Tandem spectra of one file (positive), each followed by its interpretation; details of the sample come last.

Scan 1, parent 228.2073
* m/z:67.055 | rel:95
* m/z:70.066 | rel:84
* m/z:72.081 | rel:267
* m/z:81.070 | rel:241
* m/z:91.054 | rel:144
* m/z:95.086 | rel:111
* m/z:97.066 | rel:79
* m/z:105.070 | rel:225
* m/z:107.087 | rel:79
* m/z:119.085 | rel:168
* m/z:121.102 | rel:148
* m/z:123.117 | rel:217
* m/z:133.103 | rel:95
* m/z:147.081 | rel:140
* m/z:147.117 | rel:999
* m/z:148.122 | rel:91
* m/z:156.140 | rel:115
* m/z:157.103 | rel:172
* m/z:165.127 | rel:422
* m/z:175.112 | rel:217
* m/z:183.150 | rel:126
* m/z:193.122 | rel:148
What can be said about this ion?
Best ion formula, uncertain: C12H26N3O+. The call may need more than this one scan. Observed at 3.0 min.

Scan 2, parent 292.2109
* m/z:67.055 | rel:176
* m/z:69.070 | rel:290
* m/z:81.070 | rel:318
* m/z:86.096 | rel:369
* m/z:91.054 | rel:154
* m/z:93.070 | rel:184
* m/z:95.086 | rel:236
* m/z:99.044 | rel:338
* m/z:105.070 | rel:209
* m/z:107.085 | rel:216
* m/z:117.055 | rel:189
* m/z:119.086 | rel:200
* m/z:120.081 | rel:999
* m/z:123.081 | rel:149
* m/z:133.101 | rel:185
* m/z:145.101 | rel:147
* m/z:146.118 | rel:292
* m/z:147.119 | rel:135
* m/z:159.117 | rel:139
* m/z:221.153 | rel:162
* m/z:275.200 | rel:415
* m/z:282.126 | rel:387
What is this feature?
Best ion formula, uncertain: C14H30NO5+. Another ion of the same compound would help confirm this. Observed at 2.9 min.
Assigned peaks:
  221.153: C14H21O2+ (loss of H9NO3)
  159.117: C12H15+
  146.118: C7H16NO2+
  145.101: C11H13+
  133.101: C10H13+
  123.081: C8H11O+
  120.081: C8H10N+
  119.086: C9H11+
  117.055: C5H9O3+
  107.085: C8H11+
  105.070: C8H9+
  99.044: C5H7O2+
  95.086: C7H11+
  93.070: C7H9+
  91.054: C7H7+
  86.096: C5H12N+
  81.070: C6H9+
  69.070: C5H9+
  67.055: C5H7+

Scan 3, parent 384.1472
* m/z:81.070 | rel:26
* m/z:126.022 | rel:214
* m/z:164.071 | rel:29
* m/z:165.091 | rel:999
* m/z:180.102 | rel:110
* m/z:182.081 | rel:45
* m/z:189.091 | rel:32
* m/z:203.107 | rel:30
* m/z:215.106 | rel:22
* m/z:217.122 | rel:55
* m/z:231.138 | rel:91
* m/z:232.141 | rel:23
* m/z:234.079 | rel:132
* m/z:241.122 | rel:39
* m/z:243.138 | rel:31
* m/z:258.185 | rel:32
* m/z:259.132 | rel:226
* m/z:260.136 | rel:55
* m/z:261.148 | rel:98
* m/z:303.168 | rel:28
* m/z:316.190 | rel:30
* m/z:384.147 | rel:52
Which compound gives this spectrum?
Ion C18H26NO6S+, likely [M+H]+ of C18H25NO6S; structure open. Observed at 3.0 min.
Assigned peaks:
  384.147: precursor
  261.148: C16H21O3+
  259.132: C16H19O3+
  234.079: C9H16NO4S+
  231.138: C15H19O2+
  217.122: C14H17O2+
  182.081: C9H12NO3+
  180.102: C10H14NO2+
  165.091: C10H13O2+
  126.022: C2H8NO3S+

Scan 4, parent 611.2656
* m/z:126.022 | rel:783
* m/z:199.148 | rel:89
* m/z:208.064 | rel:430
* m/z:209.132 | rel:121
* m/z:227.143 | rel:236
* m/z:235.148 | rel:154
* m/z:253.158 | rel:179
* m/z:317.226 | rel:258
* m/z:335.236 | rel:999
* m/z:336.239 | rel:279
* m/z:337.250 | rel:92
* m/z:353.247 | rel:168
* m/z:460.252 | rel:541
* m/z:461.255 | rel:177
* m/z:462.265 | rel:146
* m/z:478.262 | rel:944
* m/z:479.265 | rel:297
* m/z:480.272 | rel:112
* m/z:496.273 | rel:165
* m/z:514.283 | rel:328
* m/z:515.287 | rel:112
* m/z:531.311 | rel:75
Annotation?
Ion C26H47N2O10S2+, likely [M+NH4]+ of C26H43NO10S2; structure open. Observed at 3.0 min.
Assigned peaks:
  531.311: C26H47N2O7S+ (loss of SO3)
  514.283: C26H44NO7S+ (loss of H3NO3S)
  478.262: C22H40NO10+
  460.252: C22H38NO9+
  227.143: C16H19O+
  208.064: C7H14NO4S+
  199.148: C15H19+
  126.022: C2H8NO3S+

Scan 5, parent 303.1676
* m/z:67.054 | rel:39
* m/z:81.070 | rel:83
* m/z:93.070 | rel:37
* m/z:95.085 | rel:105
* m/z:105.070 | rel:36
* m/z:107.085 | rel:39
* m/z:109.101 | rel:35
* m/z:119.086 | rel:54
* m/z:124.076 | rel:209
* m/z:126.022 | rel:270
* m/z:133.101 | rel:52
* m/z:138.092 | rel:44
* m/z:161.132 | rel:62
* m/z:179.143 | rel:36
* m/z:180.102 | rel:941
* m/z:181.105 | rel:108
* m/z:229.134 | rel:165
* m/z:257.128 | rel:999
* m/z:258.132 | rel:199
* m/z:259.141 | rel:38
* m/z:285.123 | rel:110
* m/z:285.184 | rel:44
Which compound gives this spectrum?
Low-mass fragments fit 161.132 C12H17+, 133.101 C10H13+, 119.086 C9H11+, 95.085 C7H11+, 81.070 C6H9+. Observed at 3.1 min.

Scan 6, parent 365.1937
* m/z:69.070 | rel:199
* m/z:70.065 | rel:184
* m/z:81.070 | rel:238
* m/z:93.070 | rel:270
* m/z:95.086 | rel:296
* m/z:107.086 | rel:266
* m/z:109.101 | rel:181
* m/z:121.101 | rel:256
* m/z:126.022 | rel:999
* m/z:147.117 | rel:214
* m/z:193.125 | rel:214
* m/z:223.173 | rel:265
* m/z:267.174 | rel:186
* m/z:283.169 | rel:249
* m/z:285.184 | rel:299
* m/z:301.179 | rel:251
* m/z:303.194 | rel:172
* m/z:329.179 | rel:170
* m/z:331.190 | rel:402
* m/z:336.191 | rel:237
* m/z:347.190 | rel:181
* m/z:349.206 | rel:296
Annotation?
Mass differences fit CH2O2 + H2O to 301.179. Low-mass fragments fit 147.117 C11H15+, 121.101 C9H13+, 109.101 C8H13+, 107.086 C8H11+, 95.086 C7H11+, 93.070 C7H9+, 81.070 C6H9+, 70.065 C4H8N+, 69.070 C5H9+. Observed at 3.0 min.

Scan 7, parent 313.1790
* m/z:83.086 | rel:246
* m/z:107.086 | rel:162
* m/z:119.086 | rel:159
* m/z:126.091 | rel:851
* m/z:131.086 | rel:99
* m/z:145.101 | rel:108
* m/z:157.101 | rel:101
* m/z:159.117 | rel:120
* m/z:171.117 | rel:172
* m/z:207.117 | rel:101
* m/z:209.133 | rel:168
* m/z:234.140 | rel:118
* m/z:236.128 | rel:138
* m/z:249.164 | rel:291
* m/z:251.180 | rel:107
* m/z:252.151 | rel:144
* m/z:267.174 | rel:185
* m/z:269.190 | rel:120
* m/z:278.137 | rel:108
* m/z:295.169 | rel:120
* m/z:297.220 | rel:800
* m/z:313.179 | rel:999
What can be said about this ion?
Best ion formula, uncertain: C20H25O3+. Observed at 2.9 min.
Assigned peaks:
  313.179: precursor
  295.169: C20H23O2+ (loss of H2O)
  269.190: C19H25O+ (loss of CO2)
  267.174: C19H23O+ (loss of CH2O2)
  252.151: C18H20O+•
  251.180: C19H23+ (loss of CH2O3)
  249.164: C19H21+ (loss of CH2O2 + H2O)
  234.140: C18H18+•
  209.133: C16H17+
  207.117: C16H15+
  171.117: C13H15+
  159.117: C12H15+
  157.101: C12H13+
  145.101: C11H13+
  131.086: C10H11+
  119.086: C9H11+
  107.086: C8H11+
  83.086: C6H11+

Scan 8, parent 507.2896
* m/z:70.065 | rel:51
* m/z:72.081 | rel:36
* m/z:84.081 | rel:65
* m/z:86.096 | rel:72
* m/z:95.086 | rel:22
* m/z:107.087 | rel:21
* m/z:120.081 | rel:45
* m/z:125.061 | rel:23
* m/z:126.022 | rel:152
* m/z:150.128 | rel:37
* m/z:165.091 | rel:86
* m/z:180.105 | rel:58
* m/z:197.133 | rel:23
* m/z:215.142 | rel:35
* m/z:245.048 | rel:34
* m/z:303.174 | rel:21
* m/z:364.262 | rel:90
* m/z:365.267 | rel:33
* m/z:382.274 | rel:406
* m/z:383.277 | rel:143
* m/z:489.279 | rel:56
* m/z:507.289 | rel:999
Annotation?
Tentative formulas, best first: C27H43N2O5S+ (score 0.32, explains 97%). Mass differences fit H2O to 489.279. Low-mass fragments fit 150.128 C10H16N+, 120.081 C8H10N+, 107.087 C8H11+, 95.086 C7H11+, 86.096 C5H12N+, 84.081 C5H10N+, 72.081 C4H10N+, 70.065 C4H8N+. Observed at 3.0 min.

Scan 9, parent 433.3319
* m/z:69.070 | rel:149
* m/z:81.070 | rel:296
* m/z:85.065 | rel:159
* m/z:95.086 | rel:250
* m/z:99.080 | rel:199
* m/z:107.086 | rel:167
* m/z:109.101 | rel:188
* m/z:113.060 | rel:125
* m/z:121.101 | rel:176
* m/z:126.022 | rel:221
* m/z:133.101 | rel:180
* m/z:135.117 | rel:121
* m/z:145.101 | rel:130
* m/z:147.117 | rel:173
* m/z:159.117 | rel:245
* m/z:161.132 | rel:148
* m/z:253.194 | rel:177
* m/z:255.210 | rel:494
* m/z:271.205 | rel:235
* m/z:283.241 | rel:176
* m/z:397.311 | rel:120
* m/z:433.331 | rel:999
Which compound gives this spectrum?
Mass differences fit 2 H2O to 397.311. Low-mass fragments fit 161.132 C12H17+, 159.117 C12H15+, 147.117 C11H15+, 145.101 C11H13+, 135.117 C10H15+, 133.101 C10H13+, 121.101 C9H13+, 109.101 C8H13+, 107.086 C8H11+, 95.086 C7H11+, 81.070 C6H9+, 69.070 C5H9+. Observed at 3.0 min.

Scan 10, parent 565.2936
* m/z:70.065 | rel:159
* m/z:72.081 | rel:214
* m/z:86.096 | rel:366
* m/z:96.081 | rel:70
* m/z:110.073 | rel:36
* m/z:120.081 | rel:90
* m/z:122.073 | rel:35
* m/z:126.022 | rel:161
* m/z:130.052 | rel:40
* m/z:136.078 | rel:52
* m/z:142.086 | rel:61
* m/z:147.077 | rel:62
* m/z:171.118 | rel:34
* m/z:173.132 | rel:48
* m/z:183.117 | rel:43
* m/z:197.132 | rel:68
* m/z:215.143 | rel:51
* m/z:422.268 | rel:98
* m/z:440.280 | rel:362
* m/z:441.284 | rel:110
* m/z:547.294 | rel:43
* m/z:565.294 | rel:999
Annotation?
Low-mass fragments fit 171.118 C13H15+, 120.081 C8H10N+, 96.081 C6H10N+, 86.096 C5H12N+, 72.081 C4H10N+, 70.065 C4H8N+. Observed at 2.9 min.

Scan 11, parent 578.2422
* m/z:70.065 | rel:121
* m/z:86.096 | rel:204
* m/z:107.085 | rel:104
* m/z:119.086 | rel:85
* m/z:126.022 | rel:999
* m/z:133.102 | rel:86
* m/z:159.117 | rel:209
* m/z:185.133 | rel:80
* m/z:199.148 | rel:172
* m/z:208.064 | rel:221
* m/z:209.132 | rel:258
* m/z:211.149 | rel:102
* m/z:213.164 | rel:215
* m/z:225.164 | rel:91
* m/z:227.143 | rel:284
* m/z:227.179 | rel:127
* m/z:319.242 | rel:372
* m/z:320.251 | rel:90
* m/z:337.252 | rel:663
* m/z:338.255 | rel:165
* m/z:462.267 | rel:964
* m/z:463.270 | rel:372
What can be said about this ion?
[M+H-H2O]+ of C26H45NO10S2; a weak lead is 3-Sulfocholyltaurine, CC(CCC(=O)NCCS(=O)(=O)O)C1CCC2C3C(O)CC4CC(OS(=O)(=O)O)CCC4(C)C3CC(O)C12C or something close to it. Observed at 3.0 min.
Structure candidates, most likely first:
  3-Sulfocholyltaurine, CC(CCC(=O)NCCS(=O)(=O)O)C1CCC2C3C(O)CC4CC(OS(=O)(=O)O)CCC4(C)C3CC(O)C12C as [M+H-H2O]+: 20%
  CC(CCC(=O)NCCS(=O)(=O)O)C1CCC2C3C(OS(=O)(=O)O)CC4CC(O)CCC4(C)C3CC(O)C12C as [M+H-H2O]+: 7%
  CC(CCC(=O)NCCS(=O)(=O)O)C1CCC2C3C(O)C=C4CC(OS(=O)(=O)O)CCC4(C)C3CCC12C as [M+H]+: 6%
  none of these: 67%
Assigned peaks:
  337.252: C24H33O+
  319.242: C24H31+
  227.179: C17H23+
  227.143: C16H19O+
  225.164: C17H21+
  213.164: C16H21+
  211.149: C16H19+
  209.132: C16H17+
  208.064: C7H14NO4S+
  199.148: C15H19+
  185.133: C14H17+
  159.117: C12H15+
  133.102: C10H13+
  126.022: C2H8NO3S+
  119.086: C9H11+
  107.085: C8H11+
  86.096: C5H12N+
  70.065: C4H8N+

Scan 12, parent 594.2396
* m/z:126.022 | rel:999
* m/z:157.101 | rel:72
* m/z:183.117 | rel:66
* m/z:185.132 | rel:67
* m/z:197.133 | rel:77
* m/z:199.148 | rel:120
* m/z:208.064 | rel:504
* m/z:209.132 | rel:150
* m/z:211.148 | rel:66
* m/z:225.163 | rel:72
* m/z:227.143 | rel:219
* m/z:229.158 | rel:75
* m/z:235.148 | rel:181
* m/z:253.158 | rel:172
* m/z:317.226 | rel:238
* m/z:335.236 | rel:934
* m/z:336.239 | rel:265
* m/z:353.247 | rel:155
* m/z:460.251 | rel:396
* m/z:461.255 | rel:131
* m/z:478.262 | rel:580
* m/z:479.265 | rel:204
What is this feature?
Ion C26H44NO10S2+, likely [M+H]+ of C26H43NO10S2; structure open. Observed at 3.0 min.
Assigned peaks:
  478.262: C22H40NO10+
  460.251: C22H38NO9+
  353.247: C24H33O2+
  335.236: C24H31O+
  317.226: C24H29+
  253.158: C18H21O+
  235.148: C18H19+
  229.158: C16H21O+
  227.143: C16H19O+
  225.163: C17H21+
  211.148: C16H19+
  209.132: C16H17+
  208.064: C7H14NO4S+
  199.148: C15H19+
  197.133: C15H17+
  185.132: C14H17+
  183.117: C14H15+
  157.101: C12H13+
  126.022: C2H8NO3S+

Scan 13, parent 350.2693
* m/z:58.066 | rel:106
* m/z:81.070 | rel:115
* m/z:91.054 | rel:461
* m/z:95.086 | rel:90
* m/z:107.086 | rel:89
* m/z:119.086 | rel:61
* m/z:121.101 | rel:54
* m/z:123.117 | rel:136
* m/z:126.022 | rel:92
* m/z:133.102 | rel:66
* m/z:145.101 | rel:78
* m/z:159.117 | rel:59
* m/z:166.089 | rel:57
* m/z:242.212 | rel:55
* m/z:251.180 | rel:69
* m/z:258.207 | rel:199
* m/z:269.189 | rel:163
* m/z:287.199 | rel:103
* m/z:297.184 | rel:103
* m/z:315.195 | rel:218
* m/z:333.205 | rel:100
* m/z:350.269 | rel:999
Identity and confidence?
Best ion formula, uncertain: C21H36NO3+. Observed at 3.0 min.
Assigned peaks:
  350.269: precursor
  287.199: C19H27O2+ (loss of C2H9NO)
  269.189: C19H25O+ (loss of C2H11NO2)
  258.207: C14H28NO3+ (loss of C7H8)
  251.180: C19H23+ (loss of C2H13NO3)
  242.212: C14H28NO2+
  159.117: C12H15+
  145.101: C11H13+
  133.102: C10H13+
  123.117: C9H15+
  121.101: C9H13+
  119.086: C9H11+
  107.086: C8H11+
  95.086: C7H11+
  91.054: C7H7+
  81.070: C6H9+
  58.066: C3H8N+

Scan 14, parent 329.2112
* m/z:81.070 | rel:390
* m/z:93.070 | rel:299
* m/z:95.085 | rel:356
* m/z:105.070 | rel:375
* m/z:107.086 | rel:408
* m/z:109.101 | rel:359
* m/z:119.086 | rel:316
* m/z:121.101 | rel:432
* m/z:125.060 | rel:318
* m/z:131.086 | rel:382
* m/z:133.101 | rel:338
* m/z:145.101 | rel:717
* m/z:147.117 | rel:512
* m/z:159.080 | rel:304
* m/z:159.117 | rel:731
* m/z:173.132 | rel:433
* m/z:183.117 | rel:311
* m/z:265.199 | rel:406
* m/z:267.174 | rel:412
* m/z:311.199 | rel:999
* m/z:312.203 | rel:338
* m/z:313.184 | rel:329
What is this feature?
Low-mass fragments fit 173.132 C13H17+, 159.117 C12H15+, 147.117 C11H15+, 145.101 C11H13+, 133.101 C10H13+, 131.086 C10H11+, 121.101 C9H13+, 119.086 C9H11+, 109.101 C8H13+, 107.086 C8H11+, 105.070 C8H9+, 95.085 C7H11+, 93.070 C7H9+, 81.070 C6H9+. Observed at 2.9 min.

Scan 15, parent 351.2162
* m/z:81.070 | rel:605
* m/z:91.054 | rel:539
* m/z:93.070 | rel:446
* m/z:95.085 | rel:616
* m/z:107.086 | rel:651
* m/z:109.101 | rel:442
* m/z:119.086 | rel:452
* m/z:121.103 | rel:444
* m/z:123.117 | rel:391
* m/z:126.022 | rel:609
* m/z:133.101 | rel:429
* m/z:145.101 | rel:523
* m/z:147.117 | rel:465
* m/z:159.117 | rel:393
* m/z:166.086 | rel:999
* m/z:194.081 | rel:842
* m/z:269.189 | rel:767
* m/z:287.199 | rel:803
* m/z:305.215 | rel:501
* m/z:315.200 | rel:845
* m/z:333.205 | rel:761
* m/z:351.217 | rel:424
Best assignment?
Composition C20H31O5+; not identified further. Observed at 3.0 min.
Assigned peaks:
  351.217: precursor
  333.205: C20H29O4+ (loss of H2O)
  287.199: C19H27O2+ (loss of CH2O2 + H2O)
  269.189: C19H25O+ (loss of CH6O4)
  159.117: C12H15+
  147.117: C11H15+
  145.101: C11H13+
  133.101: C10H13+
  123.117: C9H15+
  119.086: C9H11+
  109.101: C8H13+
  107.086: C8H11+
  95.085: C7H11+
  93.070: C7H9+
  91.054: C7H7+
  81.070: C6H9+

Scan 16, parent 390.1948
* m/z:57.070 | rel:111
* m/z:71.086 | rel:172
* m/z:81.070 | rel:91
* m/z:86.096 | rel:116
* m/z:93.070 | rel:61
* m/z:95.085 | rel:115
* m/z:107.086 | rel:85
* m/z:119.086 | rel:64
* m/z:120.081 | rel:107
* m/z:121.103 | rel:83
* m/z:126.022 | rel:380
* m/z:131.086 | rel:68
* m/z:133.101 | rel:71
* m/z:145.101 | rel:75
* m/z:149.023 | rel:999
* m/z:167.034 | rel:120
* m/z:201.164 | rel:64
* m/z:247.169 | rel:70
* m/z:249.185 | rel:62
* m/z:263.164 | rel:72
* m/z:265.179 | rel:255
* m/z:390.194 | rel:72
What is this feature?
Tentative formulas, best first: C18H32NO6S+ (score 0.74, explains 96%). If right, neutral C18H31NO6S, [M+H]+. Under C18H32NO6S+: fragment formulas: 265.179 C16H25O3+, 263.164 C16H23O3+, 249.185 C16H25O2+, 247.169 C16H23O2+, 201.164 C15H21+, 167.034 C8H7O4+, 149.023 C8H5O3+, 145.101 C11H13+, 133.101 C10H13+, 131.086 C10H11+, 126.022 C2H8NO3S+, 120.081 C8H10N+, 119.086 C9H11+, 107.086 C8H11+, 95.085 C7H11+, 93.070 C7H9+, 86.096 C5H12N+, 81.070 C6H9+, 71.086 C5H11+, 57.070 C4H9+. Observed at 3.0 min.

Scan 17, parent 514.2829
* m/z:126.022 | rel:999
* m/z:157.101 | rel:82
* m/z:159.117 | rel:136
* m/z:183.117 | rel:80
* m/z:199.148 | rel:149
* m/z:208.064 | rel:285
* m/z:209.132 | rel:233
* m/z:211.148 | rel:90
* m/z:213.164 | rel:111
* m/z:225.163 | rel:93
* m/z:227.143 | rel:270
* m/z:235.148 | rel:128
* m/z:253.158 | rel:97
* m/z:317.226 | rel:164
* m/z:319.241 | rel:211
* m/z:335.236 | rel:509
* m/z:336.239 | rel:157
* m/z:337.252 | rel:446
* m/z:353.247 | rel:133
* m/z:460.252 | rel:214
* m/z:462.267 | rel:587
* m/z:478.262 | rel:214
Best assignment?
[M+H]+ of C26H43NO7S; best candidate, uncertain: 7-oxo-taurodeoxycholate, CC(CCC(=O)NCCS(=O)(=O)O)C1CCC2C3C(=O)CC4CC(O)CCC4(C)C3CC(O)C12C. Likely class: Steroids and steroid derivatives. Observed at 3.1 min.
Structure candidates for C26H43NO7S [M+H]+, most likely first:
  7-oxo-taurodeoxycholate, CC(CCC(=O)NCCS(=O)(=O)O)C1CCC2C3C(=O)CC4CC(O)CCC4(C)C3CC(O)C12C: 51%
  none of these: 49%
Assigned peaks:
  478.262: C26H40NO5S+ (loss of 2 H2O)
  460.252: C26H38NO4S+ (loss of 3 H2O)
  353.247: C24H33O2+
  337.252: C24H33O+
  335.236: C24H31O+
  319.241: C24H31+
  317.226: C24H29+
  253.158: C18H21O+
  235.148: C18H19+
  227.143: C16H19O+
  225.163: C17H21+
  213.164: C16H21+
  211.148: C16H19+
  209.132: C16H17+
  208.064: C7H14NO4S+
  199.148: C15H19+
  183.117: C14H15+
  159.117: C12H15+
  157.101: C12H13+
  126.022: C2H8NO3S+

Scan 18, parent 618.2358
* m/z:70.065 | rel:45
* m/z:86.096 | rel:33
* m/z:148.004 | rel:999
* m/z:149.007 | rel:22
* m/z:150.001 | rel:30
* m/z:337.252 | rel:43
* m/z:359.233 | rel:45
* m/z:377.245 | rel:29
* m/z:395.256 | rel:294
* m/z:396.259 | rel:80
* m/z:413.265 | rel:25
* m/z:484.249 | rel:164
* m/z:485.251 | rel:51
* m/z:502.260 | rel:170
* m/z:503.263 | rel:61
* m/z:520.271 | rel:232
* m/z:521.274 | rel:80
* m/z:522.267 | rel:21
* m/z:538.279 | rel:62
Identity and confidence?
[M+Na]+ of C26H45NO10S2; a weak lead is 3-Sulfocholyltaurine, CC(CCC(=O)NCCS(=O)(=O)O)C1CCC2C3C(O)CC4CC(OS(=O)(=O)O)CCC4(C)C3CC(O)C12C or something close to it. Likely class: Steroids and steroid derivatives. Observed at 3.0 min.
Structure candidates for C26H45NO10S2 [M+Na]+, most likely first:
  3-Sulfocholyltaurine, CC(CCC(=O)NCCS(=O)(=O)O)C1CCC2C3C(O)CC4CC(OS(=O)(=O)O)CCC4(C)C3CC(O)C12C: 14%
  CC(CCC(=O)NCCS(=O)(=O)O)C1CCC2C3C(OS(=O)(=O)O)CC4CC(O)CCC4(C)C3CC(O)C12C: 9%
  CC(CCC(=O)NCCS(=O)(=O)O)C1CCC2C3C(OS(=O)(=O)O)C(O)C4CC(O)CCC4(C)C3CCC12C: 7%
  none of these: 70%
Assigned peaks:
  538.279: C26H45NNaO7S+ (loss of SO3)
  520.271: C26H43NNaO6S+ (loss of H2O4S)
  70.065: C4H8N+

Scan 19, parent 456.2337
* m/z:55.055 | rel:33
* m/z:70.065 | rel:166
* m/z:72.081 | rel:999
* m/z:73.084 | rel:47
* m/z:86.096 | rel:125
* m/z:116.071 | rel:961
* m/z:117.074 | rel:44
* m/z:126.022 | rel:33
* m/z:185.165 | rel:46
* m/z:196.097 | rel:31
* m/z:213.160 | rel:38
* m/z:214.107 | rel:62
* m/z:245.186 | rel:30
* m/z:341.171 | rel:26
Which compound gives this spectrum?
Tentative formulas, best first: C21H34N3O8+ (score 0.16, explains 92%). Low-mass fragments fit 116.071 C5H10NO2+, 86.096 C5H12N+, 72.081 C4H10N+, 70.065 C4H8N+. Observed at 3.1 min.

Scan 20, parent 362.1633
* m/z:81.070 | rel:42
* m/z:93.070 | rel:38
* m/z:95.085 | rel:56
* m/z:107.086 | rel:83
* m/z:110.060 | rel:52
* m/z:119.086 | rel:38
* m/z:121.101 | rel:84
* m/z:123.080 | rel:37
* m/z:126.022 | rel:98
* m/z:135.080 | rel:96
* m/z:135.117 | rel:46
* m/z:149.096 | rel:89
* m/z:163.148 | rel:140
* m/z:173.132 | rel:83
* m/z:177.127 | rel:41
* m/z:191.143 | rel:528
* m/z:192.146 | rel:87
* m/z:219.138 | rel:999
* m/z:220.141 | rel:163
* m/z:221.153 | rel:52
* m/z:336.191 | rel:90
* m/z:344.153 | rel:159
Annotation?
Best ion formula, uncertain: C16H28NO6S+. Observed at 3.0 min.
Assigned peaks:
  344.153: C16H26NO5S+ (loss of H2O)
  221.153: C14H21O2+
  219.138: C14H19O2+
  191.143: C13H19O+
  177.127: C12H17O+
  173.132: C13H17+
  163.148: C12H19+
  149.096: C10H13O+
  135.117: C10H15+
  135.080: C9H11O+
  126.022: C2H8NO3S+
  121.101: C9H13+
  110.060: C6H8NO+
  107.086: C8H11+
  95.085: C7H11+
  81.070: C6H9+

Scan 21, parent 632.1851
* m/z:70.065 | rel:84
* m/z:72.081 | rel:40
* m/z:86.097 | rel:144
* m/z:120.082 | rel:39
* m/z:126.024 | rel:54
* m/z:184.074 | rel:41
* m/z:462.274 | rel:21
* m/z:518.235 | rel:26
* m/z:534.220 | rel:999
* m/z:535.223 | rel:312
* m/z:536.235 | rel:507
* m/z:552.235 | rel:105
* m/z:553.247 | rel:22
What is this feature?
Low-mass fragments fit 86.097 C5H12N+, 70.065 C4H8N+. Observed at 3.0 min.

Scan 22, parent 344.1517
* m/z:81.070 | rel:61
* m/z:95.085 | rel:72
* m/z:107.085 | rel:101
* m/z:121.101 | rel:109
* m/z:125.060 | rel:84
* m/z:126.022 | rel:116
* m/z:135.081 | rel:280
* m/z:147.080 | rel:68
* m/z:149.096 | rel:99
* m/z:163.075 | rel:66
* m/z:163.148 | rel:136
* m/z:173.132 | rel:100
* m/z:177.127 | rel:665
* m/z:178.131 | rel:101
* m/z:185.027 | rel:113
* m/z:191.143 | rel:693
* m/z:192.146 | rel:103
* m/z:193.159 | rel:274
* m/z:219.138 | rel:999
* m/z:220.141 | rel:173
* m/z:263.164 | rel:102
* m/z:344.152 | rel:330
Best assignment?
Ion C16H26NO5S+, likely [M+H]+ of C16H25NO5S; structure open. Observed at 3.0 min.
Assigned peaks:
  344.152: precursor
  263.164: C16H23O3+ (loss of H3NO2S)
  219.138: C14H19O2+
  193.159: C13H21O+
  191.143: C13H19O+
  185.027: C8H9O3S+
  177.127: C12H17O+
  173.132: C13H17+
  163.148: C12H19+
  163.075: C10H11O2+
  149.096: C10H13O+
  147.080: C10H11O+
  135.081: C9H11O+
  126.022: C2H8NO3S+
  125.060: C7H9O2+
  121.101: C9H13+
  107.085: C8H11+
  95.085: C7H11+
  81.070: C6H9+

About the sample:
Sample origin: Mus musculus
Mass spectrometer: Q-Exactive
Preparation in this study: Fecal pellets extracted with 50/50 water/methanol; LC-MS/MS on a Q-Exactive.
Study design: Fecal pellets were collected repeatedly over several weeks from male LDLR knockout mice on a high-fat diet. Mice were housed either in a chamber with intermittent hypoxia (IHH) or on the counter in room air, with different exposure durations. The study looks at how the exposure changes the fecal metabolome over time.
Run details: dose: 4 weeks; extract: 50/50 water/methanol; genotype: LDLR knockout; time: collection 4; latitude and longitude as deposited: 32.84 N, 117.26 W; setting: In chamber; medium: high-fat diet; material: feces; cage: 9; treatment: intermittent hypoxia (IHH)
Title: Mouse Fecal Metabolites
Tags: Mouse, Fecal, Feces
Repository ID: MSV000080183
